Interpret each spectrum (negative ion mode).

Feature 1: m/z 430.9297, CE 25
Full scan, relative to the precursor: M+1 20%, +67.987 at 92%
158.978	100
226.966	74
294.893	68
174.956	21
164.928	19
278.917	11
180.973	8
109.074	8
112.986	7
Likely inorganic or metal-containing ion. RT = 21.7 min

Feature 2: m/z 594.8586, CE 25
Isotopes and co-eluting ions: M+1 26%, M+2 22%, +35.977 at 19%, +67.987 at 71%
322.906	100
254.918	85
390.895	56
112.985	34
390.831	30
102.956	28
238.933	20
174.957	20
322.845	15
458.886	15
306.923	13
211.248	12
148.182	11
Likely inorganic or metal-containing ion. RT = 21.7 min

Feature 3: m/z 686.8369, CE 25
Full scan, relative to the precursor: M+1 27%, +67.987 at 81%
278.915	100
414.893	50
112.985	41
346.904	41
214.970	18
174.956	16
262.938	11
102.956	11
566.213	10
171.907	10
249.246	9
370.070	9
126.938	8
Likely inorganic or metal-containing ion. RT = 21.7 min

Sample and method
Species: Homo sapiens
Mass spectrometer: ABI Sciex 6600 TripleTOF
This injection: genotype: circLARP2 knockout; strain: PLC/PRF/5 (PLC) hepatocellular carcinoma cell line; material: Cultured cells; chromatography: HILIC; ACQUITY UPLC BEH Amide (100 x 2.1mm,1.7um)
Study: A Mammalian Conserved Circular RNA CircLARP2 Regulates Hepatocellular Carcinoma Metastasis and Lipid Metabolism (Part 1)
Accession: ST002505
